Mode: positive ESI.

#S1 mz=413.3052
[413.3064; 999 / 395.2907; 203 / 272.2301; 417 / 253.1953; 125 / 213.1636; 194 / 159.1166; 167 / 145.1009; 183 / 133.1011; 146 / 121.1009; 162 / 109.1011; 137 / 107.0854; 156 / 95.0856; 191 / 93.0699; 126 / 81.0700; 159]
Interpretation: Ion formula C27H41O3+; adduct and structure open. Likely class: Steroids and steroid derivatives. Observed at 5.2 min.
Peak formulas, by exact mass: 81.0700 = C6H9+ | 93.0699 = C7H9+ | 95.0856 = C7H11+ | 107.0854 = C8H11+ | 109.1011 = C8H13+ | 133.1011 = C10H13+ | 145.1009 = C11H13+ | 159.1166 = C12H15+ | 213.1636 = C16H21+ | 253.1953 = C19H25+ | 413.3064 = C27H41O3+ (precursor)

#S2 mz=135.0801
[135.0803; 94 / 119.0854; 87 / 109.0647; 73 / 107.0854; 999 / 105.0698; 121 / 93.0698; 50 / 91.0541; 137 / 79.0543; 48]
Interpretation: C9H11O+; most likely C9H10O as [M+H]+. No structure assigned. Likely class: Benzene and substituted derivatives. Observed at 5.6 min.
Peak formulas, by exact mass: 79.0543 = C6H7+ loss of C3H4O | 91.0541 = C7H7+ loss of C2H4O | 93.0698 = C7H9+ loss of C2H2O | 105.0698 = C8H9+ loss of CH2O | 107.0854 = C8H11+ loss of CO | 109.0647 = C7H9O+ loss of C2H2 | 135.0803 = C9H11O+ (precursor)
Structure candidates for C9H10O [M+H]+, most likely first: 3,4-Dimethylbenzaldehyde, Cc1ccc(C=O)cc1C 15% | 2,4-Dimethylbenzaldehyde, Cc1ccc(C=O)c(C)c1 7% | 3,5-Dimethylbenzaldehyde, Cc1cc(C)cc(C=O)c1 4% | something else 74%

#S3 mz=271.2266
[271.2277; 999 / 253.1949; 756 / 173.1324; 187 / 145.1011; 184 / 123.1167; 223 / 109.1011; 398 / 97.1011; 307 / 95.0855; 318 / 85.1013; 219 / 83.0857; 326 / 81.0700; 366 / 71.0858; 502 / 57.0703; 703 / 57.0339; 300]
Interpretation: Ion formula probably C16H31O3+. Observed at 5.1 min.
Peak formulas, by exact mass: 57.0339 = C3H5O+ | 57.0703 = C4H9+ | 71.0858 = C5H11+ | 81.0700 = C6H9+ | 83.0857 = C6H11+ | 85.1013 = C6H13+ | 95.0855 = C7H11+ | 97.1011 = C7H13+ | 109.1011 = C8H13+ | 123.1167 = C9H15+ | 145.1011 = C11H13+ | 173.1324 = C13H17+ loss of C3H14O3 | 271.2277 = C16H31O3+ (precursor)

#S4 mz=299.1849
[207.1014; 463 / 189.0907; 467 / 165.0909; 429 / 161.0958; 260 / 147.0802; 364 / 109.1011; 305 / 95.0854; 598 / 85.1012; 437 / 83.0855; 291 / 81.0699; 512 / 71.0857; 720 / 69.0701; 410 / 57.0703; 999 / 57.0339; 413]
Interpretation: Ion formula probably C16H27O5+. Another ion of the same compound would help confirm this. Observed at 5.6 min.
Peak formulas, by exact mass: 57.0339 = C3H5O+ | 57.0703 = C4H9+ | 69.0701 = C5H9+ | 71.0857 = C5H11+ | 81.0699 = C6H9+ | 83.0855 = C6H11+ | 85.1012 = C6H13+ | 95.0854 = C7H11+ | 109.1011 = C8H13+ | 147.0802 = C10H11O+ | 161.0958 = C11H13O+ | 165.0909 = C10H13O2+

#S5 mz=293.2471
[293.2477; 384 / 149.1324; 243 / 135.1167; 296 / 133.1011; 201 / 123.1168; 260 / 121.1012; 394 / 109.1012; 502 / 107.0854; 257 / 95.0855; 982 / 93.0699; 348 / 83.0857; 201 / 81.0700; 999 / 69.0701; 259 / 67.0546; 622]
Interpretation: Tentatively the lipid FA 18:3 methyl ester (C19H32O2, [M+H]+). Observed at 5.4 min.
Peak formulas, by exact mass: 67.0546 = C5H7+ | 69.0701 = C5H9+ | 81.0700 = C6H9+ | 83.0857 = C6H11+ | 93.0699 = C7H9+ | 95.0855 = C7H11+ | 107.0854 = C8H11+ | 109.1012 = C8H13+ | 123.1168 = C9H15+ | 133.1011 = C10H13+ | 135.1167 = C10H15+ | 149.1324 = C11H17+ | 293.2477 = C19H33O2+ (precursor)

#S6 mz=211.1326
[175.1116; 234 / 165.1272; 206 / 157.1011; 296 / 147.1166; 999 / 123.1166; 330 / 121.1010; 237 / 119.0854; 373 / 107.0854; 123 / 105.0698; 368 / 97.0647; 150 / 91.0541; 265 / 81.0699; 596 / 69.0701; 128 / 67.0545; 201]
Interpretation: Tentatively the lipid FA 12:2;O2 (C12H20O4, [M+H-H2O]+). Observed at 5.4 min.
Peak formulas, by exact mass: 67.0545 = C5H7+ | 69.0701 = C5H9+ | 81.0699 = C6H9+ | 91.0541 = C7H7+ | 97.0647 = C6H9O+ | 105.0698 = C8H9+ | 107.0854 = C8H11+ | 119.0854 = C9H11+ loss of C3H8O3 | 123.1166 = C9H15+ loss of C3H4O3 | 147.1166 = C11H15+ loss of CH2O2 + H2O | 157.1011 = C12H13+ loss of 3 H2O | 165.1272 = C11H17O+ loss of CH2O2 | 175.1116 = C12H15O+ loss of 2 H2O

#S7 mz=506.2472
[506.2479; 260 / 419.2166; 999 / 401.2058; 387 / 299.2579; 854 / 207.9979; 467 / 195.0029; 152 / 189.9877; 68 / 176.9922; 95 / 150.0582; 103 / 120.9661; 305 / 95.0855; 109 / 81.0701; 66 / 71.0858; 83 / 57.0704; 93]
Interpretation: Tentatively the lipid LPS 15:0 (C21H42NO9P, [M+Na]+). Observed at 5.7 min.
Peak formulas, by exact mass: 57.0704 = C4H9+ | 71.0858 = C5H11+ | 81.0701 = C6H9+ | 95.0855 = C7H11+ | 176.9922 = C3H7NaO5P+ | 189.9877 = C3H6NNaO5P+ | 195.0029 = C3H9NaO6P+ | 207.9979 = C3H8NNaO6P+ | 299.2579 = C18H35O3+ | 401.2058 = C18H35NaO6P+ | 419.2166 = C18H37NaO7P+ loss of C3H5NO2 | 506.2479 = C21H42NNaO9P+ (precursor)

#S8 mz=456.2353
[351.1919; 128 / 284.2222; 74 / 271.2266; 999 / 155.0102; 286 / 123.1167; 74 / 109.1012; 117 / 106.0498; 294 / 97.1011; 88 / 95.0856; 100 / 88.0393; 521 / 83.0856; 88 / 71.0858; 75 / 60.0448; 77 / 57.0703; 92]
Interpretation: Tentatively the lipid LPS 13:0 (C19H38NO9P, [M+H]+). Observed at 5.1 min.
Peak formulas, by exact mass: 57.0703 = C4H9+ | 60.0448 = C2H6NO+ | 71.0858 = C5H11+ | 83.0856 = C6H11+ | 88.0393 = C3H6NO2+ | 95.0856 = C7H11+ | 97.1011 = C7H13+ | 106.0498 = C3H8NO3+ | 109.1012 = C8H13+ | 123.1167 = C9H15+ | 155.0102 = C3H8O5P+ | 271.2266 = C16H31O3+ | 284.2222 = C16H30NO3+ | 351.1919 = C16H32O6P+

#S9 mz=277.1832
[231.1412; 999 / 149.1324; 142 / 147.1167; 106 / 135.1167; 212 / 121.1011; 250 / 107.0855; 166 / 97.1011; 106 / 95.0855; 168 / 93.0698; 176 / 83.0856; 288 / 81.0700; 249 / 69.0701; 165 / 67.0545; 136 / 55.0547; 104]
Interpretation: C14H29O3S+; most likely C14H28O3S as [M+H]+. No structure assigned. Observed at 5.2 min.
Peak formulas, by exact mass: 55.0547 = C4H7+ | 67.0545 = C5H7+ | 69.0701 = C5H9+ | 81.0700 = C6H9+ | 83.0856 = C6H11+ | 93.0698 = C7H9+ | 95.0855 = C7H11+ | 97.1011 = C7H13+ | 107.0855 = C8H11+ | 135.1167 = C10H15+ | 147.1167 = C11H15+ | 149.1324 = C11H17+ | 231.1412 = C12H23O2S+ loss of C2H6O

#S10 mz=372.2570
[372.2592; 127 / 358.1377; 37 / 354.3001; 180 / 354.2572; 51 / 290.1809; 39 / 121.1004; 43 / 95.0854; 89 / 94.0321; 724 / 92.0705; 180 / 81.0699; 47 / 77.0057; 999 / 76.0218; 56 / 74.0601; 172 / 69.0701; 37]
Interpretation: Tentative formulas, best first: C20H38NO3S+ (70% of fragment height). The first would be C20H37NO3S as [M+H]+. Assuming C20H38NO3S+: fragments: 95.0854 C7H11+, 94.0321 C2H8NOS+, 92.0705 C3H10NO2+, 81.0699 C6H9+, 77.0057 C2H5OS+, 76.0218 C2H6NS+, 74.0601 C3H8NO+. Observed at 5.3 min.

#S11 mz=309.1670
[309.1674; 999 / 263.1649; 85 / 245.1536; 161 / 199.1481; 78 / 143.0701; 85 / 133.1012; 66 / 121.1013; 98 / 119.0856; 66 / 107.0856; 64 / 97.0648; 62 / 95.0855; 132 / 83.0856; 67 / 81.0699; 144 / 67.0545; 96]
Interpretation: Ion formula C15H26NaO5+; adduct and structure open. Another ion of the same compound would help confirm this. Observed at 5.5 min.
Peak formulas, by exact mass: 67.0545 = C5H7+ | 81.0699 = C6H9+ | 83.0856 = C6H11+ | 95.0855 = C7H11+ | 97.0648 = C6H9O+ | 107.0856 = C8H11+ | 119.0856 = C9H11+ | 133.1012 = C10H13+ | 143.0701 = C7H11O3+ | 309.1674 = C15H26NaO5+ (precursor)

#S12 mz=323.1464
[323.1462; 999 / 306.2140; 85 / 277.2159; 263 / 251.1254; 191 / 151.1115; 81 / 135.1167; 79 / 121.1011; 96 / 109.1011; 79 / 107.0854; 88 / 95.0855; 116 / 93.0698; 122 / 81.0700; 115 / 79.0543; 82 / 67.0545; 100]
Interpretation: Ion formula probably C15H24NaO6+. Observed at 5.3 min.
Peak formulas, by exact mass: 67.0545 = C5H7+ | 79.0543 = C6H7+ | 81.0700 = C6H9+ | 93.0698 = C7H9+ | 95.0855 = C7H11+ | 107.0854 = C8H11+ | 109.1011 = C8H13+ | 135.1167 = C10H15+ | 151.1115 = C10H15O+ | 251.1254 = C12H20NaO4+ loss of C3H4O2 | 323.1462 = C15H24NaO6+ (precursor)

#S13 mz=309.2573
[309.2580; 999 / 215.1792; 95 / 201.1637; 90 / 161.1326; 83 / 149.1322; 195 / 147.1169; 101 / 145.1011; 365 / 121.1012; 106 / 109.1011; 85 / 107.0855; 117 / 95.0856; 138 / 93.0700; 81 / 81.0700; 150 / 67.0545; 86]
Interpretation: Ion formula probably C23H33+. The call may need more than this one scan. Observed at 5.5 min.
Peak formulas, by exact mass: 67.0545 = C5H7+ | 81.0700 = C6H9+ | 93.0700 = C7H9+ | 95.0856 = C7H11+ | 107.0855 = C8H11+ | 109.1011 = C8H13+ | 145.1011 = C11H13+ | 147.1169 = C11H15+ | 149.1322 = C11H17+ | 161.1326 = C12H17+ | 201.1637 = C15H21+ | 215.1792 = C16H23+ loss of C7H10 | 309.2580 = C23H33+ (precursor)

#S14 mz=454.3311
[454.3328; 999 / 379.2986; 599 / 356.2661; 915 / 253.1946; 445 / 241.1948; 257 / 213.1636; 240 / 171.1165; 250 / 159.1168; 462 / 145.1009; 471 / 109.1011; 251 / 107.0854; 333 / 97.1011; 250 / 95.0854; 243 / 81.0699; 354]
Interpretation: C29H44NO3+; most likely C29H47NO5 as [M+H-2H2O]+. No structure assigned. Likely class: Steroids and steroid derivatives. Observed at 5.2 min.
Peak formulas, by exact mass: 81.0699 = C6H9+ | 95.0854 = C7H11+ | 97.1011 = C7H13+ | 107.0854 = C8H11+ | 109.1011 = C8H13+ | 145.1009 = C11H13+ | 159.1168 = C12H15+ | 171.1165 = C13H15+ | 213.1636 = C16H21+ | 241.1948 = C18H25+ | 253.1946 = C19H25+ | 379.2986 = C27H39O+ loss of C2H5NO2 | 454.3328 = C29H44NO3+ (precursor)

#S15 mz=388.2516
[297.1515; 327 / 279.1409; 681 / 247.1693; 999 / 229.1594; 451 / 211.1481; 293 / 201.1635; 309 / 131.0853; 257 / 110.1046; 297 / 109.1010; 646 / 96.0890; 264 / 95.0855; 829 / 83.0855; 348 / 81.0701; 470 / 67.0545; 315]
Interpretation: Ion formula C20H38NO4S+; adduct and structure open. Likely class: Fatty Acyls. A better scan would help confirm this. Observed at 5.2 min.
Peak formulas, by exact mass: 67.0545 = C5H7+ | 81.0701 = C6H9+ | 83.0855 = C6H11+ | 95.0855 = C7H11+ | 109.1010 = C8H13+ | 131.0853 = C10H11+ | 201.1635 = C15H21+ | 211.1481 = C16H19+

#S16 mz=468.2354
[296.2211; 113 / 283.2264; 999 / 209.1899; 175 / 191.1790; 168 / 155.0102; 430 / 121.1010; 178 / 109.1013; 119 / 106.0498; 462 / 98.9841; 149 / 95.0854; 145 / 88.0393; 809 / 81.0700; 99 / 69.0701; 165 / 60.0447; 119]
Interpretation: Tentatively the lipid LPS 14:1 (C20H38NO9P, [M+H]+). Observed at 5.3 min.
Peak formulas, by exact mass: 60.0447 = C2H6NO+ | 69.0701 = C5H9+ | 81.0700 = C6H9+ | 88.0393 = C3H6NO2+ | 95.0854 = C7H11+ | 98.9841 = H4O4P+ | 106.0498 = C3H8NO3+ | 109.1013 = C8H13+ | 155.0102 = C3H8O5P+ | 191.1790 = C14H23+ | 209.1899 = C14H25O+ | 283.2264 = C17H31O3+ | 296.2211 = C17H30NO3+

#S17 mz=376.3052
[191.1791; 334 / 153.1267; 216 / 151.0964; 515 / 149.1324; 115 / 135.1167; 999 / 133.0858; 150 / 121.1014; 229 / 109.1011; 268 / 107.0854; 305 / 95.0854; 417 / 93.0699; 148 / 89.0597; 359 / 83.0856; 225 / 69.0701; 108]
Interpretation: C20H42NO5+; most likely C20H38O5 as [M+NH4]+. No structure assigned. Observed at 5.6 min.
Peak formulas, by exact mass: 69.0701 = C5H9+ | 83.0856 = C6H11+ | 93.0699 = C7H9+ | 95.0854 = C7H11+ | 107.0854 = C8H11+ | 109.1011 = C8H13+ | 135.1167 = C10H15+ | 149.1324 = C11H17+ | 151.0964 = C6H15O4+ | 153.1267 = C10H17O+ | 191.1791 = C14H23+

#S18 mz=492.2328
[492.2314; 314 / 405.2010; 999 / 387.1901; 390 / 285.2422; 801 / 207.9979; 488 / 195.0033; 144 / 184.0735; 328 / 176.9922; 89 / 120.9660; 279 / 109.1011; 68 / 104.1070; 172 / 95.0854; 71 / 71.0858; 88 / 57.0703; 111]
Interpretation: Tentatively the lipid LPS 14:0 (C20H40NO9P, [M+Na]+). Observed at 5.5 min.
Peak formulas, by exact mass: 57.0703 = C4H9+ | 71.0858 = C5H11+ | 95.0854 = C7H11+ | 104.1070 = C5H14NO+ | 109.1011 = C8H13+ | 176.9922 = C3H7NaO5P+ | 195.0033 = C3H9NaO6P+ | 207.9979 = C3H8NNaO6P+ | 285.2422 = C17H33O3+ | 387.1901 = C17H33NaO6P+ | 405.2010 = C17H35NaO7P+ loss of C3H5NO2 | 492.2314 = C20H40NNaO9P+ (precursor)

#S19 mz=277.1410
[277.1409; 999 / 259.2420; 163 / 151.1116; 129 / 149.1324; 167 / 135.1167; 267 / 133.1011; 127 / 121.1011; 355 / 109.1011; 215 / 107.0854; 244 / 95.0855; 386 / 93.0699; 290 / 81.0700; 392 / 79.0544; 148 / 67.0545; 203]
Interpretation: C14H22NaO4+; most likely C14H22O4 as [M+Na]+. No structure assigned. Observed at 5.3 min.
Peak formulas, by exact mass: 67.0545 = C5H7+ | 79.0544 = C6H7+ | 81.0700 = C6H9+ | 93.0699 = C7H9+ | 95.0855 = C7H11+ | 107.0854 = C8H11+ | 109.1011 = C8H13+ | 133.1011 = C10H13+ | 135.1167 = C10H15+ | 149.1324 = C11H17+ | 151.1116 = C10H15O+ | 277.1409 = C14H22NaO4+ (precursor)

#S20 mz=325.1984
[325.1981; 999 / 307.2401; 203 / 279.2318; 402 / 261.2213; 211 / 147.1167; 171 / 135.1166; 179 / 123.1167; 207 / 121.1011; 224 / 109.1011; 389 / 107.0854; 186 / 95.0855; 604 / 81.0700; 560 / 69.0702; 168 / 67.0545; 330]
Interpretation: Low-mass fragments fit 147.1167 C11H15+, 135.1166 C10H15+, 123.1167 C9H15+, 109.1011 C8H13+, 107.0854 C8H11+, 95.0855 C7H11+, 81.0700 C6H9+, 69.0702 C5H9+, 67.0545 C5H7+. Observed at 5.4 min.

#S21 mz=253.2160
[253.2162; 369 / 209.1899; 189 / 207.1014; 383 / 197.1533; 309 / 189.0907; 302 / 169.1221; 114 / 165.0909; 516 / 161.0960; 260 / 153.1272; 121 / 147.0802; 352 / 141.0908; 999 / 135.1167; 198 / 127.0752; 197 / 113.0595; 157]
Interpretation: Ion formula probably C16H29O2+. Observed at 5.5 min.
Peak formulas, by exact mass: 113.0595 = C6H9O2+ | 127.0752 = C7H11O2+ | 135.1167 = C10H15+ | 141.0908 = C8H13O2+ | 153.1272 = C10H17O+ | 169.1221 = C10H17O2+ loss of C6H12 | 197.1533 = C12H21O2+ loss of C4H8 | 209.1899 = C14H25O+ loss of C2H4O | 253.2162 = C16H29O2+ (precursor)

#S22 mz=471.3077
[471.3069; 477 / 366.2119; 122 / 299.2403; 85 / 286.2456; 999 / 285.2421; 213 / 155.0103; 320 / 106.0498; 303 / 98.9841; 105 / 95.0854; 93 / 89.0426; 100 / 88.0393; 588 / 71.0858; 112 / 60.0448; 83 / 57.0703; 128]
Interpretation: Ion formula probably C27H44NaO5+. Another ion of the same compound would help confirm this. Observed at 5.5 min.

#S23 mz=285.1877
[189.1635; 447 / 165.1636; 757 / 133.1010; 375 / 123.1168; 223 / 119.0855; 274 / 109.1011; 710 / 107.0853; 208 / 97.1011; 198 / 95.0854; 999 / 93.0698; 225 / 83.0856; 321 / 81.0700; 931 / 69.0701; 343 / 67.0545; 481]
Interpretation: Tentative formulas, best first: C16H29O2S+ (96% of fragment height). Low-mass fragments fit 165.1636 C12H21+, 123.1168 C9H15+, 109.1011 C8H13+, 107.0853 C8H11+, 97.1011 C7H13+, 95.0854 C7H11+, 93.0698 C7H9+, 83.0856 C6H11+, 81.0700 C6H9+, 69.0701 C5H9+, 67.0545 C5H7+. Observed at 5.2 min.

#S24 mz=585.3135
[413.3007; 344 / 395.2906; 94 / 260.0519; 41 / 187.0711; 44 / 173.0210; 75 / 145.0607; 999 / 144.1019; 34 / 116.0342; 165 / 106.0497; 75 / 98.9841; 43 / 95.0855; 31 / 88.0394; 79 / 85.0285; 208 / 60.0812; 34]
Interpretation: C25H50N2O11P+; most likely C25H49N2O11P as [M+H]+. No structure assigned. Likely class: Carboxylic acids and derivatives. Observed at 5.7 min.
Peak formulas, by exact mass: 85.0285 = C4H5O2+ | 88.0394 = C3H6NO2+ | 98.9841 = H4O4P+ | 106.0497 = C3H8NO3+ | 116.0342 = C4H6NO3+ | 145.0607 = C5H9N2O3+ | 173.0210 = C3H10O6P+ | 187.0711 = C7H11N2O4+ | 260.0519 = C6H15NO8P+ | 395.2906 = C22H39N2O4+ | 413.3007 = C22H41N2O5+
Structure candidates for C25H49N2O11P [M+H]+, most likely first: CC(C)CCCCCCCCCCCC(O)CC(=O)NCC(=O)NC(COP(=O)(O)OCC(O)CO)C(=O)O (in silico) 15% | something else 85%

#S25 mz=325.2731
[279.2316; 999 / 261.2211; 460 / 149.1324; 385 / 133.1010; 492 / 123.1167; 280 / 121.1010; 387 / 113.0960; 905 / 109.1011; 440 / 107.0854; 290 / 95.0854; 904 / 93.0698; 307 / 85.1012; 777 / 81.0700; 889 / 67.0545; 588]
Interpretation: C20H37O3+; most likely C20H36O3 as [M+H]+. No structure assigned. Likely class: Fatty Acyls. Observed at 5.6 min.
Peak formulas, by exact mass: 67.0545 = C5H7+ | 81.0700 = C6H9+ | 85.1012 = C6H13+ | 93.0698 = C7H9+ | 95.0854 = C7H11+ | 107.0854 = C8H11+ | 109.1011 = C8H13+ | 113.0960 = C7H13O+ | 123.1167 = C9H15+ | 133.1010 = C10H13+ | 149.1324 = C11H17+ | 261.2211 = C18H29O+ loss of C2H8O2 | 279.2316 = C18H31O2+ loss of C2H6O

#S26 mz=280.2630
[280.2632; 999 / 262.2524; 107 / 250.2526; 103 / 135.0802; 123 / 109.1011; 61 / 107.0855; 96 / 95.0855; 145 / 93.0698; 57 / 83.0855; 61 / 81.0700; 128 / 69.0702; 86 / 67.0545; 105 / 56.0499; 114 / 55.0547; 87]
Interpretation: Tentatively the lipid SPB 18:2;O2 (C18H35NO2, [M+H-H2O]+). Observed at 5.6 min.
Peak formulas, by exact mass: 55.0547 = C4H7+ | 56.0499 = C3H6N+ | 67.0545 = C5H7+ | 69.0702 = C5H9+ | 81.0700 = C6H9+ | 83.0855 = C6H11+ | 93.0698 = C7H9+ | 95.0855 = C7H11+ | 107.0855 = C8H11+ | 109.1011 = C8H13+ | 135.0802 = C9H11O+ | 250.2526 = C17H32N+ loss of CH2O | 262.2524 = C18H32N+ loss of H2O | 280.2632 = C18H34NO+ (precursor)

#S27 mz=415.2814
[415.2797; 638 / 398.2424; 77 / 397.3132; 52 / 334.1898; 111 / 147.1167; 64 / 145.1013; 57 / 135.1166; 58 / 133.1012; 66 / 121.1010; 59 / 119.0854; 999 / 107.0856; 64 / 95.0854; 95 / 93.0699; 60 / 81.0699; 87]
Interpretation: [M+Na]+ of C24H40O4; probably ChenoDeoxyCholic acid, CC(CCC(=O)O)C1CCC2C3C(O)CC4CC(O)CCC4(C)C3CCC12C or a near isomer. Observed at 5.4 min.
Peak formulas, by exact mass: 81.0699 = C6H9+ | 93.0699 = C7H9+ | 95.0854 = C7H11+ | 107.0856 = C8H11+ | 119.0854 = C9H11+ | 133.1012 = C10H13+ | 135.1166 = C10H15+ | 145.1013 = C11H13+ | 147.1167 = C11H15+ | 415.2797 = C24H40NaO4+ (precursor)
Structure candidates for C24H40O4 [M+Na]+, most likely first: Deoxycholic acid, CC(CCC(=O)O)C1CCC2C3CCC4CC(O)CCC4(C)C3CC(O)C12C 20% | Hyodeoxycholic acid, CC(CCC(=O)O)C1CCC2C3CC(O)C4CC(O)CCC4(C)C3CCC12C 9% | ChenoDeoxyCholic acid, CC(CCC(=O)O)C1CCC2C3C(O)CC4CC(O)CCC4(C)C3CCC12C 6% | something else 65%

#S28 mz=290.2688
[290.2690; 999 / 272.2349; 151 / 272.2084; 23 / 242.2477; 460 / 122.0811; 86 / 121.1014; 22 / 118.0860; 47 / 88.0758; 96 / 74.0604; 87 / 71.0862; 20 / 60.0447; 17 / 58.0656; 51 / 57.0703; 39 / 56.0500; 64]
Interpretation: Tentatively N,N-bis(2-hydroxyethyl)dodecan-1-amine oxide, CCCCCCCCCCCC[N+]([O-])(CCO)CCO or a related isomer (C16H35NO3, [M+H]+). Likely class: Organonitrogen compounds. Observed at 5.1 min.
Peak formulas, by exact mass: 56.0500 = C3H6N+ | 57.0703 = C4H9+ | 58.0656 = C3H8N+ | 71.0862 = C5H11+ | 74.0604 = C3H8NO+ | 88.0758 = C4H10NO+ | 118.0860 = C5H12NO2+ | 122.0811 = C4H12NO3+ | 242.2477 = C15H32NO+ loss of CH4O2 | 290.2690 = C16H36NO3+ (precursor)
Structure candidates for C16H35NO3 [M+H]+, most likely first: N,N-bis(2-hydroxyethyl)dodecan-1-amine oxide, CCCCCCCCCCCC[N+]([O-])(CCO)CCO 46% | something else 54%

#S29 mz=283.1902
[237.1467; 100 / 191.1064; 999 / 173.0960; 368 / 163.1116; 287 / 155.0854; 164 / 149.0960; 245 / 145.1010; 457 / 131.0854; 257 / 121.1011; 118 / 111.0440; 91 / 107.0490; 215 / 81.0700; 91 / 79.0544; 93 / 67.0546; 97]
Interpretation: C16H27O4+; most likely C16H26O4 as [M+H]+. No structure assigned. Observed at 5.2 min.
Peak formulas, by exact mass: 67.0546 = C5H7+ | 79.0544 = C6H7+ | 81.0700 = C6H9+ | 107.0490 = C7H7O+ | 111.0440 = C6H7O2+ | 131.0854 = C10H11+ | 145.1010 = C11H13+ | 149.0960 = C10H13O+ | 155.0854 = C12H11+ | 163.1116 = C11H15O+

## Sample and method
Source given for the study: environmental samples
Instrument: Q Exactive
Method: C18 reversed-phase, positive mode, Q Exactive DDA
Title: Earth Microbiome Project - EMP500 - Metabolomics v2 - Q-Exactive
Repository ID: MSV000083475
